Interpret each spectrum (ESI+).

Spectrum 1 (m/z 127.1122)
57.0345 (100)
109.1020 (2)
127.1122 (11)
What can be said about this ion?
Best ion formula, uncertain: C8H15O+. A better scan would help confirm this. (p = 0.86). RT 14.1 min.
Candidates for C8H14O [M+H]+, with the chance of each: 21% 2-ethyl-2-hexenal, CCCC=C(C=O)CC; 3% 2-methyl-3-prop-1-ynoxybutane, CC#COC(C)C(C)C; 76% none of these

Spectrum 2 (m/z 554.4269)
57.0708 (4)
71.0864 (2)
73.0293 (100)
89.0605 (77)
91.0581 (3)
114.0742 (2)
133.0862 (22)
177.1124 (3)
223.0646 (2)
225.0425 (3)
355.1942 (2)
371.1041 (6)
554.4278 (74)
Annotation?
Peaks explained: 133.0862 C6H13O3+, 89.0605 C4H9O2+, 73.0293 C3H5O2+, 57.0708 C4H9+. Best ion formula, uncertain: C28H60NO9+. (p = 0.53). RT 14.1 min.

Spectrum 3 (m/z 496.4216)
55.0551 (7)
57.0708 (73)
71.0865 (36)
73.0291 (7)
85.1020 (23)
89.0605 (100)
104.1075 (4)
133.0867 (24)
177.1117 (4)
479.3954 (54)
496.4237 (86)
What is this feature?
Main product ions: 479.3954 C26H55O7+, 71.0865 C5H11+, 57.0708 C4H9+. Tentatively 3,6,9,12,15,18-Hexaoxadotriacontan-1-ol, CCCCCCCCCCCCCCOCCOCCOCCOCCOCCOCCO or a related isomer (C26H54O7, [M+NH4]+). Class: Organooxygen compounds. (p = 0.57). RT 14.2 min.
Candidates for C26H54O7 [M+NH4]+, with the chance of each: 57% 3,6,9,12,15,18-Hexaoxadotriacontan-1-ol, CCCCCCCCCCCCCCOCCOCCOCCOCCOCCOCCO; 43% none of these

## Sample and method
MS platform: Q Exactive
Preparation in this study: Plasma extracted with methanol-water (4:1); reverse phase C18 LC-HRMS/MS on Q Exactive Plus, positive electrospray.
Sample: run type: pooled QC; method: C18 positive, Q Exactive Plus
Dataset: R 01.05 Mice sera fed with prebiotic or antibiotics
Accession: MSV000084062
